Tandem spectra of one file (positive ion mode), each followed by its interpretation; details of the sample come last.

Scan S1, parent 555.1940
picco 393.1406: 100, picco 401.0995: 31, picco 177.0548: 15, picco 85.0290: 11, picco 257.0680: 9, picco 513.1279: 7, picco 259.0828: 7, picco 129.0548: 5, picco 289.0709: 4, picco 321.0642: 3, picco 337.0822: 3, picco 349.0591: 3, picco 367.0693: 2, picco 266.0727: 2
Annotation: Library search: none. Formula: undetermined. Mass differences fit C6H10O5 to 393.1406. Small ions: 129.0548 C6H9O3+, 85.0290 C4H5O2+. Retention time: 4.1 min.

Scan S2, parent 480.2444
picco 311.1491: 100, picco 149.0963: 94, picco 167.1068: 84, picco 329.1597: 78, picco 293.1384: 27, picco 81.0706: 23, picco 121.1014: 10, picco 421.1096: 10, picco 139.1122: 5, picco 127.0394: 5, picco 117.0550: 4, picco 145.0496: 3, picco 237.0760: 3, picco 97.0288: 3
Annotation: C21H38NO11+; most likely C21H34O11 as [M+NH4]+. No structure assigned. Class: Saccharolipids. Estimated probability 0.99. Retention time: 4.1 min.
Fragment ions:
- 81.0706 = C6H9+
- 117.0550 = C5H9O3+
- 121.1014 = C9H13+
- 127.0394 = C6H7O3+
- 139.1122 = C9H15O+
- 149.0963 = C10H13O+
- 167.1068 = C10H15O2+
- 329.1597 = C16H25O7+

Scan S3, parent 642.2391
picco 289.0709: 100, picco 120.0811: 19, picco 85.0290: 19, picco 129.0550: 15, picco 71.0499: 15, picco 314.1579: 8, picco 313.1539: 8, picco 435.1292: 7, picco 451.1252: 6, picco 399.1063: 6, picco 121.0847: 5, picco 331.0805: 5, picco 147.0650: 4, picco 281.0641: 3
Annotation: Best ion formula, uncertain: C29H40NO15+. Estimated probability 0.86. Retention time: 4.3 min.
Structure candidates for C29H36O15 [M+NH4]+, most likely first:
- Methyl hesperidin, COc1ccc(C2CC(=O)c3c(O)cc(OC4OC(COC5OC(C)C(O)C(O)C5O)C(O)C(O)C4O)cc3O2)cc1OC, p=26%
- Hesperidin methylchalcone, COc1ccc(C=CC(=O)c2c(O)cc(OC3OC(COC4OC(C)C(O)C(O)C4O)C(O)C(O)C3O)cc2OC)cc1O, p=8%
- COc1cc(O)c2c(c1)OC(c1ccc(O)c(OC)c1)C(OC1OC(COC3OC(C)C(O)C(O)C3O)C(O)C(O)C1O)=C2, p=4%
- other, p=62%
Fragment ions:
- 71.0499 = C4H7O+
- 85.0290 = C4H5O2+
- 129.0550 = C6H9O3+
- 147.0650 = C6H11O4+
- 289.0709 = C15H13O6+
- 331.0805 = C17H15O7+
- 435.1292 = C21H23O10+
- 451.1252 = C21H23O11+

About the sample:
Sample origin: Mentha x piperita
MS platform: Orbitrap Fusion
Study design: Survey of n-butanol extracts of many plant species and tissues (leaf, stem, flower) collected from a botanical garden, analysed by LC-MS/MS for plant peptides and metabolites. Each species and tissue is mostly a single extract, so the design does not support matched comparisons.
Setting: botanical garden, adult live plants
Material: leaf
Data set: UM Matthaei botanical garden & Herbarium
